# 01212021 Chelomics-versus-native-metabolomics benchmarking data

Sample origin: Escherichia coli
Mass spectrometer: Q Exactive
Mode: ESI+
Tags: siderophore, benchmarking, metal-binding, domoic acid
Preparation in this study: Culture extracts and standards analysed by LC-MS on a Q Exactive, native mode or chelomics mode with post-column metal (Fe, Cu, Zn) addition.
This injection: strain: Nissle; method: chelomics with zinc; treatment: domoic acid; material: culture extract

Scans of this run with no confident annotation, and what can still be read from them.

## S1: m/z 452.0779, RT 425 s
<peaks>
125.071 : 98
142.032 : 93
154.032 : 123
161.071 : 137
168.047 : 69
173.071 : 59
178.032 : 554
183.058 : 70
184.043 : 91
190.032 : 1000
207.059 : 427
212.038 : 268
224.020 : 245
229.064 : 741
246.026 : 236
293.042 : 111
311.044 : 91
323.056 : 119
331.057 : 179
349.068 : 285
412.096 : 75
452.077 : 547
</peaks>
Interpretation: Ion C19H22N3O4S3+, likely [M+H]+ of C19H21N3O4S3; structure open. Class: Carboxylic acids and derivatives.
Annotated peaks: m/z 452.077 precursor; m/z 349.068 C16H17N2O3S2+; m/z 331.057 C16H15N2O2S2+; m/z 293.042 C13H13N2O2S2+; m/z 246.026 C9H12NO3S2+; m/z 224.020 C10H10NOS2+; m/z 212.038 C9H10NO3S+; m/z 207.059 C10H11N2OS+; m/z 190.032 C10H8NOS+; m/z 184.043 C8H10NO2S+; m/z 183.058 C8H11N2OS+; m/z 178.032 C9H8NOS+; m/z 173.071 C10H9N2O+; m/z 168.047 C8H10NOS+; m/z 161.071 C9H9N2O+; m/z 154.032 C7H8NOS+; m/z 142.032 C6H8NOS+; m/z 125.071 C6H9N2O+

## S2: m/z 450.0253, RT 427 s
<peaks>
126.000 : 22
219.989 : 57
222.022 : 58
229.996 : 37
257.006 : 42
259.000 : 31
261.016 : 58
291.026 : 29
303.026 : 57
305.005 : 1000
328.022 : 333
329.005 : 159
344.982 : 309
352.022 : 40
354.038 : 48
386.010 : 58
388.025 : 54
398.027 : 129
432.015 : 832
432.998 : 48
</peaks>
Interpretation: Mass differences fit H2O to 432.015. Ranked ion formulas (unconfirmed): C17H12N3O10S+ 0.24; C20H13NNaO8S+ 0.15. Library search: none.

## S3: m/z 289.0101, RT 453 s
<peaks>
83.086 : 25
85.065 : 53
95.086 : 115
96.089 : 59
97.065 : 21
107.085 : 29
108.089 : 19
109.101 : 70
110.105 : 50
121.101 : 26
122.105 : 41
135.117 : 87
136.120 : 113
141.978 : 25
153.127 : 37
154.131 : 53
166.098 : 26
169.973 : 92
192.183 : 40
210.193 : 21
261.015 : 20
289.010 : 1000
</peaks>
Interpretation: The ion is C13H9N2O2S2+. This ion alone may not settle the call.

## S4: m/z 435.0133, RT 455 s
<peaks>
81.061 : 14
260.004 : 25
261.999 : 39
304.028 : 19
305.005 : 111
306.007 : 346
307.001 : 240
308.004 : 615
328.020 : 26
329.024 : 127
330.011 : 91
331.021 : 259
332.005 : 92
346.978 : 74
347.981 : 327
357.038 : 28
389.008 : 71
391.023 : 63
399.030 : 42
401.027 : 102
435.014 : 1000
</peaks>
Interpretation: Mass differences fit CO2 to 391.023, CH2O2 to 389.008. Ranked ion formulas (unconfirmed): C17H11N2O10S+ 0.34. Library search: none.

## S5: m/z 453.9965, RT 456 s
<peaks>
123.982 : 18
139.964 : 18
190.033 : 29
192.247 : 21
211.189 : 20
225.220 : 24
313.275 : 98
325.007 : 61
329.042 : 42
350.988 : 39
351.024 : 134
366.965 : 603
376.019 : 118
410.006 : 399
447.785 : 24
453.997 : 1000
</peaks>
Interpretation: Mass differences fit CO2 to 410.006. Ranked ion formulas (unconfirmed): C18H17BrNO6S+ 0.14. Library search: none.

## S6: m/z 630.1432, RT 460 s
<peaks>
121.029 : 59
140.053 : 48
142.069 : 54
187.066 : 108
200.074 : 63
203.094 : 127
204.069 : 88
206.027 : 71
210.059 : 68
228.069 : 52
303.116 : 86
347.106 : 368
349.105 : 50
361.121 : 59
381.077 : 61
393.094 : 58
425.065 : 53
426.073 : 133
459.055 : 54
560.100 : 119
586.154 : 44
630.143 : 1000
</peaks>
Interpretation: Mass differences fit CO2 to 586.154. No formula scored well. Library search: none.

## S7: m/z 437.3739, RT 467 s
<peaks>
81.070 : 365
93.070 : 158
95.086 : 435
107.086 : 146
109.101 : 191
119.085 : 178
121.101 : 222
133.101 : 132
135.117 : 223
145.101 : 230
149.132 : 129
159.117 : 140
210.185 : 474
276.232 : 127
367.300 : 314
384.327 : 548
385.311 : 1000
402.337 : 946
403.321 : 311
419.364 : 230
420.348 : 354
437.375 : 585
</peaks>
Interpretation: Mass differences fit NH3 to 420.348, H2O to 419.364, H2O + NH3 to 402.337. Ranked ion formulas (unconfirmed): C26H49N2O3+ 0.95. The first would be C26H48N2O3 as [M+H]+. Assuming C26H49N2O3+: assigned ions: 420.348 C26H46NO3+, 419.364 C26H47N2O2+, 402.337 C26H44NO2+, 384.327 C26H42NO+, 276.232 C18H30NO+, 210.185 C13H24NO+, 159.117 C12H15+, 149.132 C11H17+, 145.101 C11H13+, 135.117 C10H15+, 133.101 C10H13+, 121.101 C9H13+, 119.085 C9H11+, 109.101 C8H13+, 107.086 C8H11+, 95.086 C7H11+, 93.070 C7H9+, 81.070 C6H9+. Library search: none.

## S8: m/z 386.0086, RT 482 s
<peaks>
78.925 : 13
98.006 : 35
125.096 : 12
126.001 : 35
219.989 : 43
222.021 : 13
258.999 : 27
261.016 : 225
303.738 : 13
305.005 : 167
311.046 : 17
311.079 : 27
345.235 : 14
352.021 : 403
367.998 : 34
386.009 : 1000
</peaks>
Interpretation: Mass differences fit H2S to 352.021. Ranked ion formulas (unconfirmed): C15H13ClNO7S+ 0.11. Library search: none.

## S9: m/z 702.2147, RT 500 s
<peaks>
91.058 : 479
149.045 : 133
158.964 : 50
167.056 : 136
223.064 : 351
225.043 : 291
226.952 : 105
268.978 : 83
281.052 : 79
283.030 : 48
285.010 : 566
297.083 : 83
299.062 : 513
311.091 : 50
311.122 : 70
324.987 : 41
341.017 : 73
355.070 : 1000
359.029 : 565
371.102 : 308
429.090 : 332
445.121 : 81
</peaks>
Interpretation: Likely siloxane background ion.

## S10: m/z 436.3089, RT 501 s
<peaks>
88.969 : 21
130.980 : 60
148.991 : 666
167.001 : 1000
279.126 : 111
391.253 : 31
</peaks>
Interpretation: Ion C22H46NO5S+, likely [M+NH4]+ of C22H42O5S; structure open.
Annotated peaks: m/z 279.126 C12H23O5S+; m/z 167.001 C4H7O5S+; m/z 148.991 C4H5O4S+; m/z 130.980 C4H3O3S+

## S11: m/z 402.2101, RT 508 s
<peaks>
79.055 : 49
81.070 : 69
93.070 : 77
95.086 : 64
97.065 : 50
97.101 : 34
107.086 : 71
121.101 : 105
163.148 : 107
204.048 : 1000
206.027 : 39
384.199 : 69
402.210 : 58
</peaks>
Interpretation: Best ion formula, uncertain: C23H32NO3S+.
Annotated peaks: m/z 402.210 precursor; m/z 384.199 C23H30NO2S+; m/z 204.048 C11H10NOS+; m/z 163.148 C12H19+; m/z 121.101 C9H13+; m/z 107.086 C8H11+; m/z 97.065 C6H9O+; m/z 95.086 C7H11+; m/z 93.070 C7H9+; m/z 81.070 C6H9+; m/z 79.055 C6H7+

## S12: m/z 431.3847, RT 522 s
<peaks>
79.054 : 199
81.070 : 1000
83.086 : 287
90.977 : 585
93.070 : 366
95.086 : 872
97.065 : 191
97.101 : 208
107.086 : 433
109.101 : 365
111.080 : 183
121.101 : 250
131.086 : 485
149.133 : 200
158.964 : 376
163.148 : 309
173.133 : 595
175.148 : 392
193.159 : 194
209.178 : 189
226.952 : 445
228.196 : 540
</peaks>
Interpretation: Fragments with one fitting formula: 173.133 C13H17+, 163.148 C12H19+, 149.133 C11H17+, 131.086 C10H11+, 121.101 C9H13+, 109.101 C8H13+, 107.086 C8H11+, 97.101 C7H13+, 97.065 C6H9O+, 95.086 C7H11+, 93.070 C7H9+, 83.086 C6H11+, 81.070 C6H9+, 79.054 C6H7+. Ranked ion formulas (unconfirmed): C24H51N2O4+ 0.38. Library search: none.
